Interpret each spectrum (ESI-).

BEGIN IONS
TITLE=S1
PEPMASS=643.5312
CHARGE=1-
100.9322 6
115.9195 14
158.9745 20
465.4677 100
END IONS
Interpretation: Candidate ion formulas, none certain: C41H71O5- (score 0.38, explains 32%). Retention time: 25.8 min. Energy setting: 21.5.

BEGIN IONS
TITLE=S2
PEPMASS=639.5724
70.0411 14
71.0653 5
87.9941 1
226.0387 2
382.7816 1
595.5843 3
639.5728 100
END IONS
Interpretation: Reads as inorganic or metal-containing ion. A better scan would help confirm this. (p = 0.78). Retention time: 26.0 min. Energy setting: 21.5.

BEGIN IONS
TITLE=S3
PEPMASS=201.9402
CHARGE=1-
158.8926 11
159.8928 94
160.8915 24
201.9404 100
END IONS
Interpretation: Reads as inorganic or metal-containing ion. (p = 0.80). Retention time: 26.3 min. Energy setting: 21.5.

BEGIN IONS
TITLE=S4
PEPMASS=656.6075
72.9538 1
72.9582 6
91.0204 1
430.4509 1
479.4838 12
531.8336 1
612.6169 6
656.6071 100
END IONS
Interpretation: Reads as inorganic or metal-containing ion. (p = 0.80). Retention time: 26.4 min. Energy setting: 21.5.

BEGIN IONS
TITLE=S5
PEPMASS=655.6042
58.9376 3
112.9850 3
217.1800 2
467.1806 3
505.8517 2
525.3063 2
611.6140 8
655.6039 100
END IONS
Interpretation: Reads as inorganic or metal-containing ion. (p = 0.65). Retention time: 26.7 min. Energy setting: 21.5.

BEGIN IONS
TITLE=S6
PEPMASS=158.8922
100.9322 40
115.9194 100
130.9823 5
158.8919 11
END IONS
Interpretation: Reads as inorganic or metal-containing ion. (p = 0.80) The spectrum may be mixed. Retention time: 27.1 min. Energy setting: 21.5.

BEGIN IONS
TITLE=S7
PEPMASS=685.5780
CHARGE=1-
69.0941 13
507.5144 100 C34H67O2-
END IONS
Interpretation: Ion formula probably C44H77O5-. (p = 0.83). Retention time: 27.2 min. Energy setting: 21.5.

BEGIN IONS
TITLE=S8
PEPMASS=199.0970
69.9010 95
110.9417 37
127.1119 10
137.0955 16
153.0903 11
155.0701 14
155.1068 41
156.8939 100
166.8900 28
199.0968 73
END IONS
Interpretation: Mass differences fit CO2 to 155.1068. The spectrum may be mixed. Retention time: 27.8 min. Energy setting: 21.5.

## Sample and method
Organism: Solanum lycopersicum
Acquired on: Thermo Q Exactive Plus Orbitrap
Run details: treatment: hypoxia (48 h waterlogging); method: C30 reversed phase, negative mode; extract: isopropanol/chloroform/methanol lipid extraction; material: roots; strain: Moneymaker; chromatography: Reversed phase; Thermo Accucore C30 (150 x 2.1mm,2.6um)
Project: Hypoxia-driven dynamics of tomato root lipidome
